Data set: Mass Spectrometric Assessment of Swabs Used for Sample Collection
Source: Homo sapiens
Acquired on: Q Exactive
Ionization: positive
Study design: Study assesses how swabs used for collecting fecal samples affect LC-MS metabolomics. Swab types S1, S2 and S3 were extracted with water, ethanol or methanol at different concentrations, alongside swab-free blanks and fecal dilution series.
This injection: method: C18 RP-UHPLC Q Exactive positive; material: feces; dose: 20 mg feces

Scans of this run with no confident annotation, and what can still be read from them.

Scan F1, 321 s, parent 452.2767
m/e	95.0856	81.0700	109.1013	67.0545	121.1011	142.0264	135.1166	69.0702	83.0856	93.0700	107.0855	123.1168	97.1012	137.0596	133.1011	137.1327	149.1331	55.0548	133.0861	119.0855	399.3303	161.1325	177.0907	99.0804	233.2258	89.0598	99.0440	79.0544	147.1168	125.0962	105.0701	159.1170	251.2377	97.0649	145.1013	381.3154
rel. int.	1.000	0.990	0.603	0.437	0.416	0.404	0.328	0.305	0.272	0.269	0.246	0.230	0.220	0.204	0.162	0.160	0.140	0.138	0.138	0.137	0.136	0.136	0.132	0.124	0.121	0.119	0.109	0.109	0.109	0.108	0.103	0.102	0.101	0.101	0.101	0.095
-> Candidate ion formulas, none certain: C21H43NO7P+ (score 0.55, explains 100%). The first would be C21H42NO7P as [M+H]+. Under C21H43NO7P+: assigned ions: 251.2377 C17H31O+, 233.2258 C17H29+, 177.0907 C11H13O2+, 161.1325 C12H17+, 159.1170 C12H15+, 149.1331 C11H17+, 147.1168 C11H15+, 145.1013 C11H13+, 142.0264 C2H9NO4P+, 137.1327 C10H17+, 137.0596 C8H9O2+, 135.1166 C10H15+, 133.1011 C10H13+, 133.0861 C6H13O3+, 125.0962 C8H13O+, 123.1168 C9H15+, 121.1011 C9H13+, 119.0855 C9H11+, 109.1013 C8H13+, 107.0855 C8H11+, 105.0701 C8H9+, 99.0804 C6H11O+, 99.0440 C5H7O2+, 97.1012 C7H13+, 97.0649 C6H9O+, 95.0856 C7H11+, 93.0700 C7H9+, 89.0598 C4H9O2+, 83.0856 C6H11+, 81.0700 C6H9+, 79.0544 C6H7+, 69.0702 C5H9+, 67.0545 C5H7+, 55.0548 C4H7+. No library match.

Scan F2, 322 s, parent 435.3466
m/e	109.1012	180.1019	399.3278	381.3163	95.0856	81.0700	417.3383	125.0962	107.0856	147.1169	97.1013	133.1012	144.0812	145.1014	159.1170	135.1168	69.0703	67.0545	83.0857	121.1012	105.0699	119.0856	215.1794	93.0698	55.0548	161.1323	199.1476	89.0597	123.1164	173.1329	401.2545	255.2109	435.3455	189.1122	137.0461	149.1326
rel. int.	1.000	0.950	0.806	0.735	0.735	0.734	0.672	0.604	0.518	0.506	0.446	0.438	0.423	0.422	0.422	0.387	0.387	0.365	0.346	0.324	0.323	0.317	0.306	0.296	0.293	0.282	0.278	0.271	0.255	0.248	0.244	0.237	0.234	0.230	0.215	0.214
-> Tentative composition C27H47O4+. (p = 0.81).
Peaks:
- m/z 55.0548 C4H7+
- m/z 67.0545 C5H7+
- m/z 69.0703 C5H9+
- m/z 81.0700 C6H9+
- m/z 83.0857 C6H11+
- m/z 93.0698 C7H9+
- m/z 95.0856 C7H11+
- m/z 97.1013 C7H13+
- m/z 105.0699 C8H9+
- m/z 107.0856 C8H11+
- m/z 109.1012 C8H13+
- m/z 119.0856 C9H11+
- m/z 121.1012 C9H13+
- m/z 123.1164 C9H15+
- m/z 125.0962 C8H13O+
- m/z 133.1012 C10H13+
- m/z 135.1168 C10H15+
- m/z 145.1014 C11H13+
- m/z 147.1169 C11H15+
- m/z 149.1326 C11H17+
- m/z 159.1170 C12H15+
- m/z 161.1323 C12H17+
- m/z 173.1329 C13H17+
- m/z 189.1122 C9H17O4+
- m/z 199.1476 C15H19+
- m/z 215.1794 C16H23+
- m/z 381.3163 C27H41O+ (3 H2O lost)
- m/z 399.3278 C27H43O2+ (2 H2O lost)
- m/z 417.3383 C27H45O3+ (H2O lost)
- m/z 435.3455 C27H47O4+ precursor

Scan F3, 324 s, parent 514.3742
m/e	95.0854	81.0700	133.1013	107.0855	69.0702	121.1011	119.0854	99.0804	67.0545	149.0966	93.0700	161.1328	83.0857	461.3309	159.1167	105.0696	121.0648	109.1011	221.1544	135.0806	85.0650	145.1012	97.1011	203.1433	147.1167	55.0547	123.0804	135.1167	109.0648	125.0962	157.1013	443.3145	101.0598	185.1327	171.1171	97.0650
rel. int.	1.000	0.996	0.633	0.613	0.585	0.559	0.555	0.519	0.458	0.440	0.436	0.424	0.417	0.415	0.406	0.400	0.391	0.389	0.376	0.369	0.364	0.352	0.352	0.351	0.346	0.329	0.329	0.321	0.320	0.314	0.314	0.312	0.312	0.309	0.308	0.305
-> Candidate ion formulas, none certain: C28H52NO7+ (score 0.79, explains 95%). Under C28H52NO7+: peaks explained: 443.3145 C28H43O4+, 221.1544 C14H21O2+, 203.1433 C14H19O+, 185.1327 C14H17+, 171.1171 C13H15+, 161.1328 C12H17+, 159.1167 C12H15+, 157.1013 C12H13+, 149.0966 C10H13O+, 147.1167 C11H15+, 145.1012 C11H13+, 135.1167 C10H15+, 135.0806 C9H11O+, 133.1013 C10H13+, 125.0962 C8H13O+, 123.0804 C8H11O+, 121.1011 C9H13+, 121.0648 C8H9O+, 119.0854 C9H11+, 109.1011 C8H13+, 109.0648 C7H9O+, 107.0855 C8H11+, 105.0696 C8H9+, 101.0598 C5H9O2+, 99.0804 C6H11O+, 97.1011 C7H13+, 97.0650 C6H9O+, 95.0854 C7H11+, 93.0700 C7H9+, 85.0650 C5H9O+, 83.0857 C6H11+, 81.0700 C6H9+, 69.0702 C5H9+, 67.0545 C5H7+, 55.0547 C4H7+. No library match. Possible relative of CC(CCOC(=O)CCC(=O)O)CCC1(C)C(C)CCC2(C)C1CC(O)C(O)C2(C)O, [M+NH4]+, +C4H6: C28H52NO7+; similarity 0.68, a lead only.

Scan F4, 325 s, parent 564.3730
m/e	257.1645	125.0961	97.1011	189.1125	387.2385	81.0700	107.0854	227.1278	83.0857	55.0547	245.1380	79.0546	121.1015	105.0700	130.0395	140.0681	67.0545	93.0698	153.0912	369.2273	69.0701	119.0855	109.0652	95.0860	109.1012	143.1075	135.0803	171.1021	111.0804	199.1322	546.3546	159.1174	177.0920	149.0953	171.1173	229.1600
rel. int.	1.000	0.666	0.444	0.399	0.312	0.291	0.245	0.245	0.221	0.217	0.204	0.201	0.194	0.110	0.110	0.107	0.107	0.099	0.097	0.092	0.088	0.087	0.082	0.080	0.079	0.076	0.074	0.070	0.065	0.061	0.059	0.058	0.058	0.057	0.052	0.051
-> C28H54NO10+; most likely C28H50O10 as [M+NH4]+. No structure assigned. A better scan would help confirm this. (p = 0.88).
Peaks:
- m/z 55.0547 C4H7+
- m/z 67.0545 C5H7+
- m/z 69.0701 C5H9+
- m/z 79.0546 C6H7+
- m/z 81.0700 C6H9+
- m/z 83.0857 C6H11+
- m/z 93.0698 C7H9+
- m/z 95.0860 C7H11+
- m/z 97.1011 C7H13+
- m/z 105.0700 C8H9+
- m/z 107.0854 C8H11+
- m/z 109.0652 C7H9O+
- m/z 109.1012 C8H13+
- m/z 111.0804 C7H11O+
- m/z 119.0855 C9H11+
- m/z 121.1015 C9H13+
- m/z 125.0961 C8H13O+
- m/z 135.0803 C9H11O+
- m/z 143.1075 C8H15O2+
- m/z 149.0953 C10H13O+
- m/z 153.0912 C9H13O2+
- m/z 159.1174 C12H15+
- m/z 171.1021 C9H15O3+
- m/z 171.1173 C13H15+
- m/z 177.0920 C11H13O2+
- m/z 189.1125 C9H17O4+
- m/z 199.1322 C11H19O3+
- m/z 227.1278 C12H19O4+
- m/z 229.1600 C16H21O+
- m/z 245.1380 C12H21O5+
- m/z 387.2385 C20H35O7+

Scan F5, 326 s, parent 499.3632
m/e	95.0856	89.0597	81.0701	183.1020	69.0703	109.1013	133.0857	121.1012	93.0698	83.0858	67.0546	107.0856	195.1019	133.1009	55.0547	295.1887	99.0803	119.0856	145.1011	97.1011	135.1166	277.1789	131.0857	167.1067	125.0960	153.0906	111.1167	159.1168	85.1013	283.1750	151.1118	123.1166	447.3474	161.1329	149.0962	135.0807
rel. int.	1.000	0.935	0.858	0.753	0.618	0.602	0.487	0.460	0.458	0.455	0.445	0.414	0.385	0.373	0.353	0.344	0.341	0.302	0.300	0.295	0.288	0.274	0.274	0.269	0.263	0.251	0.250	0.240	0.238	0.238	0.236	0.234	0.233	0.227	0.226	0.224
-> Candidate ion formulas, none certain: C28H51O7+ (score 0.79, explains 96%). The first would be C28H50O7 as [M+H]+. Under C28H51O7+: fragments: 283.1750 C12H27O7+, 195.1019 C11H15O3+, 183.1020 C10H15O3+, 167.1067 C10H15O2+, 161.1329 C12H17+, 159.1168 C12H15+, 153.0906 C9H13O2+, 151.1118 C10H15O+, 149.0962 C10H13O+, 145.1011 C11H13+, 135.1166 C10H15+, 135.0807 C9H11O+, 133.1009 C10H13+, 131.0857 C10H11+, 125.0960 C8H13O+, 123.1166 C9H15+, 121.1012 C9H13+, 119.0856 C9H11+, 111.1167 C8H15+, 109.1013 C8H13+, 107.0856 C8H11+, 99.0803 C6H11O+, 97.1011 C7H13+, 95.0856 C7H11+, 93.0698 C7H9+, 85.1013 C6H13+, 83.0858 C6H11+, 81.0701 C6H9+, 69.0703 C5H9+, 67.0546 C5H7+, 55.0547 C4H7+. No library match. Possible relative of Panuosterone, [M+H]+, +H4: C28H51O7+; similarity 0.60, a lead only.

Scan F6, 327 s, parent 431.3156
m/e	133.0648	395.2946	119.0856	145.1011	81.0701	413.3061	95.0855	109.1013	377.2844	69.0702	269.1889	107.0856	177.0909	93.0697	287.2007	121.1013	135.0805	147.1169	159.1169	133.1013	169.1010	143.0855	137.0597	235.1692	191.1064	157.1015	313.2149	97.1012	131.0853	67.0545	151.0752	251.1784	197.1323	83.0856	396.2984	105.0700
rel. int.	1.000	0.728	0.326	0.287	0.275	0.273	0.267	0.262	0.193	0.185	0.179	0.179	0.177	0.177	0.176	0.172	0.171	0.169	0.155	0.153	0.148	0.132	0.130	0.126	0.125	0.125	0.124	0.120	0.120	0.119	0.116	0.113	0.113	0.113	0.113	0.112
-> Tentative composition C27H43O4+. A better scan would help confirm this. (p = 0.80).
Peaks:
- m/z 67.0545 C5H7+
- m/z 69.0702 C5H9+
- m/z 81.0701 C6H9+
- m/z 83.0856 C6H11+
- m/z 93.0697 C7H9+
- m/z 95.0855 C7H11+
- m/z 97.1012 C7H13+
- m/z 105.0700 C8H9+
- m/z 107.0856 C8H11+
- m/z 109.1013 C8H13+
- m/z 119.0856 C9H11+
- m/z 121.1013 C9H13+
- m/z 131.0853 C10H11+
- m/z 133.0648 C9H9O+
- m/z 133.1013 C10H13+
- m/z 135.0805 C9H11O+
- m/z 137.0597 C8H9O2+
- m/z 143.0855 C11H11+
- m/z 145.1011 C11H13+
- m/z 147.1169 C11H15+
- m/z 151.0752 C9H11O2+
- m/z 157.1015 C12H13+
- m/z 159.1169 C12H15+
- m/z 169.1010 C13H13+
- m/z 177.0909 C11H13O2+
- m/z 191.1064 C12H15O2+
- m/z 197.1323 C15H17+
- m/z 235.1692 C15H23O2+
- m/z 269.1889 C19H25O+
- m/z 287.2007 C19H27O2+
- m/z 313.2149 C21H29O2+
- m/z 377.2844 C27H37O+ (3 H2O lost)
- m/z 395.2946 C27H39O2+ (2 H2O lost)
- m/z 413.3061 C27H41O3+ (H2O lost)

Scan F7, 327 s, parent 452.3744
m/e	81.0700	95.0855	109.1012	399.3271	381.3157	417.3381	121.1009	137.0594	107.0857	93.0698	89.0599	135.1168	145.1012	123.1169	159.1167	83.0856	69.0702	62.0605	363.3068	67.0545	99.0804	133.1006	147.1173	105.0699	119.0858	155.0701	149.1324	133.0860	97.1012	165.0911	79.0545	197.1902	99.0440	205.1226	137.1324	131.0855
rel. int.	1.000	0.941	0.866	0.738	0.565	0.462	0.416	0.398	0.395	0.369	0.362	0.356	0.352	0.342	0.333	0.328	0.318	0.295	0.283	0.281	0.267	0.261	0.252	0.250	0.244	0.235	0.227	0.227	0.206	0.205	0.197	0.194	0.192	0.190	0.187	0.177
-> Mass differences fit H2O + NH3 to 417.3381. Low-mass fragments fit 159.1167 C12H15+, 149.1324 C11H17+, 147.1173 C11H15+, 145.1012 C11H13+, 137.1324 C10H17+, 135.1168 C10H15+, 133.1006 C10H13+, 131.0855 C10H11+, 123.1169 C9H15+, 121.1009 C9H13+, 119.0858 C9H11+, 109.1012 C8H13+, 107.0857 C8H11+, 105.0699 C8H9+, 97.1012 C7H13+, 95.0855 C7H11+, 93.0698 C7H9+, 89.0599 C4H9O2+, 83.0856 C6H11+, 81.0700 C6H9+, 79.0545 C6H7+, 69.0702 C5H9+, 67.0545 C5H7+, 62.0605 C2H8NO+. No confident formula. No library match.

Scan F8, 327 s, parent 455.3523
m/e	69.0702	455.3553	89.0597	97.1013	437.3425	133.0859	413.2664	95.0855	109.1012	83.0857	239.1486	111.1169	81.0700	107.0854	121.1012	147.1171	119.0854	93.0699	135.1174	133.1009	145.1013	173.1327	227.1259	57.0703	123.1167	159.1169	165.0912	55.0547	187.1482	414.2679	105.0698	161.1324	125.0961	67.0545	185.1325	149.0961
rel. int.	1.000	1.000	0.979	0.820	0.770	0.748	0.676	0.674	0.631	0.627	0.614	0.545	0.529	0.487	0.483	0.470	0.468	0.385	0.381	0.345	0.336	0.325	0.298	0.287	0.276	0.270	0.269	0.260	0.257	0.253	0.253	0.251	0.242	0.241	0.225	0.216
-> Mass differences fit H2O to 437.3425. Low-mass fragments fit 173.1327 C13H17+, 161.1324 C12H17+, 159.1169 C12H15+, 147.1171 C11H15+, 145.1013 C11H13+, 135.1174 C10H15+, 133.1009 C10H13+, 123.1167 C9H15+, 121.1012 C9H13+, 119.0854 C9H11+, 111.1169 C8H15+, 109.1012 C8H13+, 107.0854 C8H11+, 105.0698 C8H9+, 97.1013 C7H13+, 95.0855 C7H11+, 93.0699 C7H9+, 89.0597 C4H9O2+, 83.0857 C6H11+, 81.0700 C6H9+, 69.0702 C5H9+, 67.0545 C5H7+, 57.0703 C4H9+, 55.0547 C4H7+. No confident formula. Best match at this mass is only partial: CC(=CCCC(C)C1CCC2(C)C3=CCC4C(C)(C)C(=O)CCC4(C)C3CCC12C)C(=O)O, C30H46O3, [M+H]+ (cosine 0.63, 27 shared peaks).

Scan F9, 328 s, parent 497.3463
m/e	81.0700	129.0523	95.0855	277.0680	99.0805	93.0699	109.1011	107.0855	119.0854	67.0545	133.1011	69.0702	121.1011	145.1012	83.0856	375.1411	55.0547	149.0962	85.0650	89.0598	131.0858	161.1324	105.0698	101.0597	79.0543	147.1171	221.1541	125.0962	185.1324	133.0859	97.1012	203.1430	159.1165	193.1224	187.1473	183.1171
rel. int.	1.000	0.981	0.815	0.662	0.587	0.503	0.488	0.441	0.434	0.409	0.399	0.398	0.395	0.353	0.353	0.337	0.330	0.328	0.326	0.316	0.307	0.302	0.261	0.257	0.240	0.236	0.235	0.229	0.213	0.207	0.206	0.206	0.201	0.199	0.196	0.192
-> Low-mass fragments fit 161.1324 C12H17+, 159.1165 C12H15+, 149.0962 C10H13O+, 147.1171 C11H15+, 145.1012 C11H13+, 133.1011 C10H13+, 131.0858 C10H11+, 121.1011 C9H13+, 119.0854 C9H11+, 109.1011 C8H13+, 107.0855 C8H11+, 105.0698 C8H9+, 97.1012 C7H13+, 95.0855 C7H11+, 93.0699 C7H9+, 89.0598 C4H9O2+, 85.0650 C5H9O+, 83.0856 C6H11+, 81.0700 C6H9+, 79.0543 C6H7+, 69.0702 C5H9+, 67.0545 C5H7+, 55.0547 C4H7+. No confident formula. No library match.

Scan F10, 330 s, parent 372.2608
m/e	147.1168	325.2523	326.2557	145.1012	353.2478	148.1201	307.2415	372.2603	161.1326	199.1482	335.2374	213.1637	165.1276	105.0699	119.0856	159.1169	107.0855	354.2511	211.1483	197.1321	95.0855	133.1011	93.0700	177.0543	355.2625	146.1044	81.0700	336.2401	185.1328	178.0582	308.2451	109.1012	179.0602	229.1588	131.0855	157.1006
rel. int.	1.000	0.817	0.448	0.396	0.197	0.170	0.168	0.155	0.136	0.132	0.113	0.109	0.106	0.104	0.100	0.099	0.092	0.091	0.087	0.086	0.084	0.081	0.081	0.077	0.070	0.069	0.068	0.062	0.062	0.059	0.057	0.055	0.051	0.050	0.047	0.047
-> Ion formula C24H35O3+; adduct and structure open. Class: Steroids and steroid derivatives. What was isolated is the M+1 isotope of that ion. (p = 0.95)

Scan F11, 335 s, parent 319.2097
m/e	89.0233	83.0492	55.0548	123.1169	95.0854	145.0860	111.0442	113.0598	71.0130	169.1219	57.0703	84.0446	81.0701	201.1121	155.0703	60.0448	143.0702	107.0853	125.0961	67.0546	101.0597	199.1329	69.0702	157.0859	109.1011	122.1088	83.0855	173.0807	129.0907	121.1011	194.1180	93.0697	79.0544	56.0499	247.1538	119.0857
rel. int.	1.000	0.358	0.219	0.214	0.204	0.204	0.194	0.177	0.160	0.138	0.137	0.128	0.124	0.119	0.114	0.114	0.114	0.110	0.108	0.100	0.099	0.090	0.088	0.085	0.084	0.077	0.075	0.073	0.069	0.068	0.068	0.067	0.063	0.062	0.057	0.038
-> Low-mass fragments fit 123.1169 C9H15+, 121.1011 C9H13+, 111.0442 C6H7O2+, 109.1011 C8H13+, 107.0853 C8H11+, 95.0854 C7H11+, 93.0697 C7H9+, 89.0233 C3H5O3+, 84.0446 C4H6NO+, 83.0855 C6H11+, 81.0701 C6H9+, 79.0544 C6H7+, 71.0130 C3H3O2+, 69.0702 C5H9+, 67.0546 C5H7+, 60.0448 C2H6NO+, 57.0703 C4H9+, 56.0499 C3H6N+, 55.0548 C4H7+. No confident formula. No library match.

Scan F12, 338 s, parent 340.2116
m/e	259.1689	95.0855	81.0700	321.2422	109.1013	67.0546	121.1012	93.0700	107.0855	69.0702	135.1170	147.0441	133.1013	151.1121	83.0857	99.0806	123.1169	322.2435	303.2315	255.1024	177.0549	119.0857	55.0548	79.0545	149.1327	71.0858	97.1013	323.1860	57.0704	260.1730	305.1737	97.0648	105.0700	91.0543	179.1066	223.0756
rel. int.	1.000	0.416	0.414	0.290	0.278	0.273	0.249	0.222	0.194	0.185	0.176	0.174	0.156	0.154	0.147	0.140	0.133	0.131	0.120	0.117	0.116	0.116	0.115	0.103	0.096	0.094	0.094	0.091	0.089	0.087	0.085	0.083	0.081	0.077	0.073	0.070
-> C18H30NO5+; most likely C18H26O5 as [M+NH4]+. No structure assigned. (p = 0.88).
Peaks:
- m/z 55.0548 C4H7+
- m/z 57.0704 C4H9+
- m/z 67.0546 C5H7+
- m/z 69.0702 C5H9+
- m/z 71.0858 C5H11+
- m/z 79.0545 C6H7+
- m/z 81.0700 C6H9+
- m/z 83.0857 C6H11+
- m/z 91.0543 C7H7+
- m/z 93.0700 C7H9+
- m/z 95.0855 C7H11+
- m/z 97.0648 C6H9O+
- m/z 97.1013 C7H13+
- m/z 99.0806 C6H11O+
- m/z 105.0700 C8H9+
- m/z 107.0855 C8H11+
- m/z 109.1013 C8H13+
- m/z 119.0857 C9H11+
- m/z 121.1012 C9H13+
- m/z 123.1169 C9H15+
- m/z 133.1013 C10H13+
- m/z 135.1170 C10H15+
- m/z 147.0441 C9H7O2+
- m/z 149.1327 C11H17+
- m/z 151.1121 C10H15O+
- m/z 177.0549 C10H9O3+
- m/z 179.1066 C11H15O2+
- m/z 259.1689 C17H23O2+ (CH7NO3 lost)
- m/z 305.1737 C18H25O4+ (H2O + NH3 lost)
- m/z 323.1860 C18H27O5+ (NH3 lost)

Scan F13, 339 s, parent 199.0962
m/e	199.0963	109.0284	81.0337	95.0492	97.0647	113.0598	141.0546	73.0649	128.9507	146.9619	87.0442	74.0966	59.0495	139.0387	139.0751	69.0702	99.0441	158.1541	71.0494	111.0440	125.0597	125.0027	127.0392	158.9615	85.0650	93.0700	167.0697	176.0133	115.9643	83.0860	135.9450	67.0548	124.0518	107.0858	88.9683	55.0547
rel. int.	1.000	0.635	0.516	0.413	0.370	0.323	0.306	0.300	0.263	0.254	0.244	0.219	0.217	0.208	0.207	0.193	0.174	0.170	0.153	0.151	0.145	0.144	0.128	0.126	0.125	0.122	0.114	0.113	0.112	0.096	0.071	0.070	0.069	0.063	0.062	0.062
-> Tentative composition C10H15O4+. (p = 0.85).
Peaks:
- m/z 55.0547 C4H7+
- m/z 59.0495 C3H7O+
- m/z 67.0548 C5H7+
- m/z 69.0702 C5H9+
- m/z 71.0494 C4H7O+
- m/z 73.0649 C4H9O+
- m/z 81.0337 C5H5O+
- m/z 83.0860 C6H11+
- m/z 85.0650 C5H9O+
- m/z 87.0442 C4H7O2+
- m/z 93.0700 C7H9+
- m/z 95.0492 C6H7O+
- m/z 97.0647 C6H9O+
- m/z 99.0441 C5H7O2+
- m/z 107.0858 C8H11+ (C2H4O4 lost)
- m/z 109.0284 C6H5O2+ (C4H10O2 lost)
- m/z 111.0440 C6H7O2+ (C4H8O2 lost)
- m/z 113.0598 C6H9O2+ (C4H6O2 lost)
- m/z 124.0518 C7H8O2+•
- m/z 125.0597 C7H9O2+ (C3H6O2 lost)
- m/z 127.0392 C6H7O3+ (C4H8O lost)
- m/z 139.0387 C7H7O3+ (C3H8O lost)
- m/z 139.0751 C8H11O2+ (C2H4O2 lost)
- m/z 141.0546 C7H9O3+ (C3H6O lost)
- m/z 167.0697 C9H11O3+ (CH4O lost)
- m/z 199.0963 C10H15O4+ precursor

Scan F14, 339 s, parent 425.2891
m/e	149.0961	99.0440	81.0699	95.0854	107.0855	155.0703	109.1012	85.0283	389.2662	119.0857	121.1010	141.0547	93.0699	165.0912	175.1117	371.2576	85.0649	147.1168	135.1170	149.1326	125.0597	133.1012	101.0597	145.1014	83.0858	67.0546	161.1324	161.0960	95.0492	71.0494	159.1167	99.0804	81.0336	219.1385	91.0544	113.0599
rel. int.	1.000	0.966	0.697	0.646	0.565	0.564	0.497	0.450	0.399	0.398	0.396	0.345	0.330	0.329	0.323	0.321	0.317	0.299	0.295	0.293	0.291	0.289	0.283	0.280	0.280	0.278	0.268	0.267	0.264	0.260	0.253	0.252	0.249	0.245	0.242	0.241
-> Mass differences fit 3 H2O to 371.2576. Candidate ion formulas, none certain: C24H41O6+ (score 0.79, explains 95%). Under C24H41O6+: main product ions: 371.2576 C24H35O3+, 219.1385 C14H19O2+, 175.1117 C12H15O+, 165.0912 C10H13O2+, 161.1324 C12H17+, 161.0960 C11H13O+, 159.1167 C12H15+, 155.0703 C8H11O3+, 149.1326 C11H17+, 149.0961 C10H13O+, 147.1168 C11H15+, 145.1014 C11H13+, 141.0547 C7H9O3+, 135.1170 C10H15+, 133.1012 C10H13+, 125.0597 C7H9O2+, 121.1010 C9H13+, 119.0857 C9H11+, 113.0599 C6H9O2+, 109.1012 C8H13+, 107.0855 C8H11+, 101.0597 C5H9O2+, 99.0804 C6H11O+, 99.0440 C5H7O2+, 95.0854 C7H11+, 95.0492 C6H7O+, 93.0699 C7H9+, 91.0544 C7H7+, 85.0649 C5H9O+, 85.0283 C4H5O2+, 83.0858 C6H11+, 81.0699 C6H9+, 81.0336 C5H5O+, 71.0494 C4H7O+, 67.0546 C5H7+. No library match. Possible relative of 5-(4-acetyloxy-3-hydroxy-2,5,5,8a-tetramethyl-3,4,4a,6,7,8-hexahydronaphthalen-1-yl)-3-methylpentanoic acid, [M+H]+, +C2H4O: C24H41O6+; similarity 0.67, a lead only.

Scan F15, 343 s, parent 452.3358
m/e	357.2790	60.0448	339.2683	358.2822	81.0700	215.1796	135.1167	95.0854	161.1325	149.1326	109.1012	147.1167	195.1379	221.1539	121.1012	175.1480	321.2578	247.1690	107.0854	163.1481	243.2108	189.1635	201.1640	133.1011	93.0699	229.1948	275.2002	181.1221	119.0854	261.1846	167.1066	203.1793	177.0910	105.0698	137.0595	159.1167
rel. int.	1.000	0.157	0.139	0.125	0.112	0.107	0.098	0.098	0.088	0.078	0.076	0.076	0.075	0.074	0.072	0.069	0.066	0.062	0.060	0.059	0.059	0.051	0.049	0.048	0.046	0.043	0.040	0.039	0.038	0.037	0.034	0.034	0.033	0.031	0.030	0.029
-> [M+NH4]+ of C26H42O5; a weak lead is CC(=O)OC1CCC2(C)C(CCC3C2CC(O)C2(C)C(C(C)CCC(=O)O)CCC32)C1 or something close to it. Class: Steroids and steroid derivatives. (p = 0.51).
Peaks:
- m/z 81.0700 C6H9+
- m/z 93.0699 C7H9+
- m/z 95.0854 C7H11+
- m/z 107.0854 C8H11+
- m/z 109.1012 C8H13+
- m/z 121.1012 C9H13+
- m/z 133.1011 C10H13+
- m/z 135.1167 C10H15+
- m/z 147.1167 C11H15+
- m/z 149.1326 C11H17+
- m/z 161.1325 C12H17+
- m/z 163.1481 C12H19+
- m/z 175.1480 C13H19+
- m/z 189.1635 C14H21+
- m/z 195.1379 C12H19O2+
- m/z 201.1640 C15H21+
- m/z 215.1796 C16H23+
- m/z 221.1539 C14H21O2+
- m/z 229.1948 C17H25+
- m/z 243.2108 C18H27+
- m/z 247.1690 C16H23O2+
- m/z 321.2578 C24H33+
- m/z 339.2683 C24H35O+
- m/z 357.2790 C24H37O2+ (C2H9NO3 lost)
Ranked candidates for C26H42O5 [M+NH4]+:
- CC(=O)OC1CC2CC(O)CCC2(C)C2CCC3(C)C(C(C)CCC(=O)O)CCC3C12: 0.11
- CC(=O)OC1CCC2(C)C(CCC3C2CC(O)C2(C)C(C(C)CCC(=O)O)CCC32)C1: 0.10
- CC(=O)OC1CCC2(C)C(C1)CC(O)C1C2CCC2(C)C(C(C)CCC(=O)O)CCC12: 0.09
- CC(=O)OC1CC2C(CCC3CC(O)CCC32C)C2CCC(C(C)CCC(=O)O)C12C: 0.05
- not listed: 0.65

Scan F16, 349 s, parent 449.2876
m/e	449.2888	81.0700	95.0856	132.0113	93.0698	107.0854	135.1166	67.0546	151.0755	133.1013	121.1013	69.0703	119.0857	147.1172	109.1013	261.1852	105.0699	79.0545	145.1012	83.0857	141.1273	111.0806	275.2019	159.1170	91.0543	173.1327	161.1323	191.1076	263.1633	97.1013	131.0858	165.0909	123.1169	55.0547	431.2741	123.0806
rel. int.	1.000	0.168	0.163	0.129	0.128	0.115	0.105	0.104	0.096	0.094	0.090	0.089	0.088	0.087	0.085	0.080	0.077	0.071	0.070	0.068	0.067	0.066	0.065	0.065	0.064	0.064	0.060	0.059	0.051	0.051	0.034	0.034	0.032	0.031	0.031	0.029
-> Low-mass fragments fit 173.1327 C13H17+, 161.1323 C12H17+, 159.1170 C12H15+, 147.1172 C11H15+, 145.1012 C11H13+, 135.1166 C10H15+, 133.1013 C10H13+, 131.0858 C10H11+, 123.1169 C9H15+, 123.0806 C8H11O+, 121.1013 C9H13+, 119.0857 C9H11+, 111.0806 C7H11O+, 109.1013 C8H13+, 107.0854 C8H11+, 105.0699 C8H9+, 97.1013 C7H13+, 95.0856 C7H11+, 93.0698 C7H9+, 91.0543 C7H7+, 83.0857 C6H11+, 81.0700 C6H9+, 79.0545 C6H7+, 69.0703 C5H9+, 67.0546 C5H7+, 55.0547 C4H7+. No confident formula. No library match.
